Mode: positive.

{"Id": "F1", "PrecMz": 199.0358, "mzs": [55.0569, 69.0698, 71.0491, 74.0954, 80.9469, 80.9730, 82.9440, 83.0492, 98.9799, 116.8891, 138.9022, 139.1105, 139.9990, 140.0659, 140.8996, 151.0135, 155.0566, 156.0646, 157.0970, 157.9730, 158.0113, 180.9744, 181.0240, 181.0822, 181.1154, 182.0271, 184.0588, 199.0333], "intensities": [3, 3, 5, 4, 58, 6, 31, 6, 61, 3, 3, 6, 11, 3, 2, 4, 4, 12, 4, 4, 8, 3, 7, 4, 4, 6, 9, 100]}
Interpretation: Mass differences fit H2O to 181.0240. Formula: undetermined. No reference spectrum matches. tR 0.4 min.

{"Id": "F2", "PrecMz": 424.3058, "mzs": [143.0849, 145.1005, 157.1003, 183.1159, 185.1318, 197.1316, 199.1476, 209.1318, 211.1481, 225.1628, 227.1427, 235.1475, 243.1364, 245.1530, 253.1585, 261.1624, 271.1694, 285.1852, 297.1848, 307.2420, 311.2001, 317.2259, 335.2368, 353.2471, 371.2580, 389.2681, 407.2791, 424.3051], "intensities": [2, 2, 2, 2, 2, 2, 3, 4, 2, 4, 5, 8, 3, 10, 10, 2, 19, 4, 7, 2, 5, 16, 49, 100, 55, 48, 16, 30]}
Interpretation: Tentatively 7-Ketodeoxycholic acid, CC(CCC(=O)O)C1CCC2C3C(=O)CC4CC(O)CCC4(C)C3CC(O)C12C (C24H38O5, [M+NH4]+). Class: Steroids and steroid derivatives. tR 0.4 min.
Ranked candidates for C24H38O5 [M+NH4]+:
- 7-Ketodeoxycholic acid, CC(CCC(=O)O)C1CCC2C3C(=O)CC4CC(O)CCC4(C)C3CC(O)C12C, p=65%
- not listed, p=35%
Fragment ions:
- 424.3051: C24H42NO5+ precursor
- 407.2791: C24H39O5+ (loss of NH3)
- 389.2681: C24H37O4+ (loss of H2O + NH3)
- 371.2580: C24H35O3+ (loss of 2 H2O + NH3)
- 353.2471: C24H33O2+ (loss of H9NO3)
- 335.2368: C24H31O+ (loss of H11NO4)
- 311.2001: C21H27O2+
- 227.1427: C16H19O+
- 209.1318: C16H17+

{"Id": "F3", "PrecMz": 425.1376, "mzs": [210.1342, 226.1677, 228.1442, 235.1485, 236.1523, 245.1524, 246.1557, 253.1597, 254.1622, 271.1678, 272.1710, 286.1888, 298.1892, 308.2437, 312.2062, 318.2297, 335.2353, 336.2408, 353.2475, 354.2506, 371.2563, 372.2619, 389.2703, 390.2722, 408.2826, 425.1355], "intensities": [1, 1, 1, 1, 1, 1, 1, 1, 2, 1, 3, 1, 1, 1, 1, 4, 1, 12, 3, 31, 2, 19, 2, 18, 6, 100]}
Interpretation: Ion formula probably C22H26KO6+. This ion alone may not settle the call. tR 0.5 min.

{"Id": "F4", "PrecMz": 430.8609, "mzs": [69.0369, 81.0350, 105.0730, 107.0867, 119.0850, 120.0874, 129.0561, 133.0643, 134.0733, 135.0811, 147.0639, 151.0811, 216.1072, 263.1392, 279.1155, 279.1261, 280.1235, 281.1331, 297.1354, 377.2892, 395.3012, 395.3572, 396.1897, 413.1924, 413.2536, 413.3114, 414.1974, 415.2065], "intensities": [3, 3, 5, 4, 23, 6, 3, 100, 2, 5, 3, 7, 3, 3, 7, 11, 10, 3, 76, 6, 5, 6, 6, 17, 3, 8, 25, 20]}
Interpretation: By mass alone: 135.0811 C9H11O+, 119.0850 C9H11+. Formula: undetermined. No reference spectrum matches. tR 0.6 min.

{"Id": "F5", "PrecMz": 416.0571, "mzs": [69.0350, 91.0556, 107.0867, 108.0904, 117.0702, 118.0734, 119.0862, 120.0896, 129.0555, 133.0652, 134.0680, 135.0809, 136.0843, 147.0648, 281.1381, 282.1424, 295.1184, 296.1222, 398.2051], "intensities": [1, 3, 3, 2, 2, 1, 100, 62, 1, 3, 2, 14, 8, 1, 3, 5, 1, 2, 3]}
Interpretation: By mass alone: 135.0809 C9H11O+, 119.0862 C9H11+. Formula: undetermined. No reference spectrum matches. tR 0.7 min.

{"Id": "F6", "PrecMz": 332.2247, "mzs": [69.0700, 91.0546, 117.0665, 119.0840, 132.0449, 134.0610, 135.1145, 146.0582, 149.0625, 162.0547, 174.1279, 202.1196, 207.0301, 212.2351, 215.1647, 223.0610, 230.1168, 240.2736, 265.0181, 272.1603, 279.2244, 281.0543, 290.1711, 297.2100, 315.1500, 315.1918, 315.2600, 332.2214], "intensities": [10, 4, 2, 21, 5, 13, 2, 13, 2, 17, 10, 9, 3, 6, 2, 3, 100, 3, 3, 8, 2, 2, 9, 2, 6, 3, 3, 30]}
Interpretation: By mass alone: 69.0700 C5H9+. Formula: undetermined. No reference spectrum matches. tR 1.1 min.

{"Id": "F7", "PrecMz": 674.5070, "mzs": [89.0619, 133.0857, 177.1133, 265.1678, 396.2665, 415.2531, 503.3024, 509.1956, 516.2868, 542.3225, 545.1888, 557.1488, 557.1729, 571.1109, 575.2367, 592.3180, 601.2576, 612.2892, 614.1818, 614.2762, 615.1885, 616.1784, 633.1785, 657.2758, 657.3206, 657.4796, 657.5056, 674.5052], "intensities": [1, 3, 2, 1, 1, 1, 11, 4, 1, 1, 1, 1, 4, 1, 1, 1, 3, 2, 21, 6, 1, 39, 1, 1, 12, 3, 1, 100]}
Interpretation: Ion formula probably C33H72NO12+. tR 1.2 min.

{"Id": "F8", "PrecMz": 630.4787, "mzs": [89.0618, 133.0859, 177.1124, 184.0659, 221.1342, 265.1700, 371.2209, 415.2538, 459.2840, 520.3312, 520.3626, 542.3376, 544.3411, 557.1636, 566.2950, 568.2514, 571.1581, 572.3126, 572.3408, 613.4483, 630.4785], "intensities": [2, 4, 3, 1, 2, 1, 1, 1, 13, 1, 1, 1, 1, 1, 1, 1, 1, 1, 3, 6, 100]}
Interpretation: Ion formula probably C31H68NO11+. A better scan would help confirm this. tR 1.3 min.

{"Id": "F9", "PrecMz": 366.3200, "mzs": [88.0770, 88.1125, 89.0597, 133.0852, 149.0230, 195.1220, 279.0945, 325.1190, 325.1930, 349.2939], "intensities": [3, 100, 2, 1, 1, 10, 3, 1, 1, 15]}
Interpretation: Ion formula probably C19H44NO5+. tR 1.5 min.
Fragment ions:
- 349.2939: C19H41O5+ (loss of NH3)
- 195.1220: C8H19O5+

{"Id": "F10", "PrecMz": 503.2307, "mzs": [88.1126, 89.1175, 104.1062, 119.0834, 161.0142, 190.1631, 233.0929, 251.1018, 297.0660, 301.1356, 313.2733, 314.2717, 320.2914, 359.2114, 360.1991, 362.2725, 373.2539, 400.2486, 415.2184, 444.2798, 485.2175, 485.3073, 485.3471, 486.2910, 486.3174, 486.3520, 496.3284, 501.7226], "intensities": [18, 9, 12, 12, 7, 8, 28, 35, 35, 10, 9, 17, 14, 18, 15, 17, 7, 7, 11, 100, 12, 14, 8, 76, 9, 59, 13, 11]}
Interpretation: Mass differences fit H2O to 485.2175. By mass alone: 104.1062 C5H14NO+, 88.1126 C5H14N+. Formula: undetermined. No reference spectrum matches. tR 1.5 min.

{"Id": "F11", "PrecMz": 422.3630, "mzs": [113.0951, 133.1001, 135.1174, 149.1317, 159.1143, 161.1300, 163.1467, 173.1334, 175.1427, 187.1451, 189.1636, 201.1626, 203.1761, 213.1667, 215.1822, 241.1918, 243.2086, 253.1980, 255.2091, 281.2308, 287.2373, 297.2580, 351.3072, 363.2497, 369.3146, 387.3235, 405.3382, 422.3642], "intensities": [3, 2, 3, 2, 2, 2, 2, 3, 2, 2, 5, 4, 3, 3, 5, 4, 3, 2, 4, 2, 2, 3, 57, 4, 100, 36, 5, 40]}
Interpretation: Ion formula probably C26H48NO3+. Class: Steroids and steroid derivatives. tR 1.6 min.
Fragment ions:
- 422.3642: C26H48NO3+ precursor
- 405.3382: C26H45O3+ (loss of NH3)
- 387.3235: C26H43O2+ (loss of H2O + NH3)
- 369.3146: C26H41O+ (loss of 2 H2O + NH3)
- 201.1626: C15H21+
- 189.1636: C14H21+

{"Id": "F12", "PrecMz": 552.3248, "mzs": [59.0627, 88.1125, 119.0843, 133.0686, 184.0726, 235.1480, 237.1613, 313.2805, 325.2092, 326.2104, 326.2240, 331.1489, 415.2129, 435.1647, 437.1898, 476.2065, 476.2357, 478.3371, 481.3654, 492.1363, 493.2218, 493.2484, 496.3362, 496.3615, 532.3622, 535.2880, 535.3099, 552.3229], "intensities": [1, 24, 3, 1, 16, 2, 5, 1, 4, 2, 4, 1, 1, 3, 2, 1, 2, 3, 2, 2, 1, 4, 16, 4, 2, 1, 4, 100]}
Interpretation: Mass differences fit C3H9N to 493.2484. By mass alone: 88.1125 C5H14N+. Ranked ion formulas (unconfirmed): C33H47NO4P+ (score 0.15, explains 69%). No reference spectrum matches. tR 1.9 min.

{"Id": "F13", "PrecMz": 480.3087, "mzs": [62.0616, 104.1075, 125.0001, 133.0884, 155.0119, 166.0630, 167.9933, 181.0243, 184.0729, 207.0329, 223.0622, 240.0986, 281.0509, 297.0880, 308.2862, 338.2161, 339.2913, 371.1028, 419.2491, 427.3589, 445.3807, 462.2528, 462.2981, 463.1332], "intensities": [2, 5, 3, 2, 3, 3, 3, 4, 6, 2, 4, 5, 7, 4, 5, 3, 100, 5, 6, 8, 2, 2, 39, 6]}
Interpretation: Composition C23H47NO7P+; not identified further. A better scan would help confirm this. tR 1.9 min.

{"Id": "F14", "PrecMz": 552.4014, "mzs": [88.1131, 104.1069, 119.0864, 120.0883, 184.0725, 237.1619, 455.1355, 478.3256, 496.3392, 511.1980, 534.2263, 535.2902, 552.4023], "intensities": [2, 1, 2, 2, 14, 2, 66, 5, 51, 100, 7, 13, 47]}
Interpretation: Ion formula probably C28H59NO7P+. Some main peaks are unassigned, so the spectrum may be mixed. tR 2.1 min.

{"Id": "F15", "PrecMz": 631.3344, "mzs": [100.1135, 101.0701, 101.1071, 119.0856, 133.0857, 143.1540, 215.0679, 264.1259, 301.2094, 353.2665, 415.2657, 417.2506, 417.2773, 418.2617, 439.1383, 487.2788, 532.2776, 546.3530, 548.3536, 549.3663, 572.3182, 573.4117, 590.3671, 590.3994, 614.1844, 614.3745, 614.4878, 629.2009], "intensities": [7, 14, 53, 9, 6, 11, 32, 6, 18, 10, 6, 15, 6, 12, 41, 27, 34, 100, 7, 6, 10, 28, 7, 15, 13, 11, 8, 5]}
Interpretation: By mass alone: 143.1540 C8H19N2+, 119.0856 C9H11+, 101.1071 C5H13N2+, 101.0701 C4H9N2O+. Formula: undetermined. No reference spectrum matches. tR 2.3 min.

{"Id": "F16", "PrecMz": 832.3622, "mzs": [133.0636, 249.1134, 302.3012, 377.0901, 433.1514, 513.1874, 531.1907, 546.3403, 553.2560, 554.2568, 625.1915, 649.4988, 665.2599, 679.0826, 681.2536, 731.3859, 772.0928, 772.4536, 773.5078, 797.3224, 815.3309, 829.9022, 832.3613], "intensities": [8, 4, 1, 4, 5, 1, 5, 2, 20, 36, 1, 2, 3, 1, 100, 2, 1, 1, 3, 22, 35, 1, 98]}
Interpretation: Mass differences fit NH3 to 815.3309, H2O + NH3 to 797.3224. Formula: undetermined. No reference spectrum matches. tR 2.3 min.

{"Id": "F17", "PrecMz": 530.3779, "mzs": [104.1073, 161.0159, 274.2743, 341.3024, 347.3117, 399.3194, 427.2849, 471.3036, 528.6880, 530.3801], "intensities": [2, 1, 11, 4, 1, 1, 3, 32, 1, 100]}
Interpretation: Mass differences fit C3H9N to 471.3036. By mass alone: 104.1073 C5H14NO+. Formula: undetermined. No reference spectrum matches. tR 2.3 min.

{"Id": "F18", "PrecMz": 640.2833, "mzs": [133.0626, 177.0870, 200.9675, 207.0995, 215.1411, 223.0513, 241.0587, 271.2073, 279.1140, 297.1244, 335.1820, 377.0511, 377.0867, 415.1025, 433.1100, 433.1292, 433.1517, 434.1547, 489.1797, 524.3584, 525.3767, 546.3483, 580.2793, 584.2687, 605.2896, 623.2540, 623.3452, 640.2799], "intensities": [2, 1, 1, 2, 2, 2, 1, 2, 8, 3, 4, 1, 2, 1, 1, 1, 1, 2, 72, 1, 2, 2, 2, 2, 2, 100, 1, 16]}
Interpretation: Mass differences fit NH3 to 623.2540. Ranked ion formulas (unconfirmed): C34H40F2N3O7+ (score 0.43, explains 91%); C31H41F3N3O8+ (score 0.14, explains 91%). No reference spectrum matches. tR 2.4 min.

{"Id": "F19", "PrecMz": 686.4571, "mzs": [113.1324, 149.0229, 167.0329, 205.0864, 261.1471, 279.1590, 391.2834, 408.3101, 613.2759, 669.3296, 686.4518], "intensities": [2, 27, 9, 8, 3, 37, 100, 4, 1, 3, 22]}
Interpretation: Ranked ion formulas (unconfirmed): C40H65NO6P+ (score 0.12, explains 92%). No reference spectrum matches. tR 2.9 min.

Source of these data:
Source: Mus musculus
Sample: treatment: high-fat diet plus streptozotocin, diet reversed to control; strain: C57BL/6; time: 24 weeks of age; material: plasma
Study: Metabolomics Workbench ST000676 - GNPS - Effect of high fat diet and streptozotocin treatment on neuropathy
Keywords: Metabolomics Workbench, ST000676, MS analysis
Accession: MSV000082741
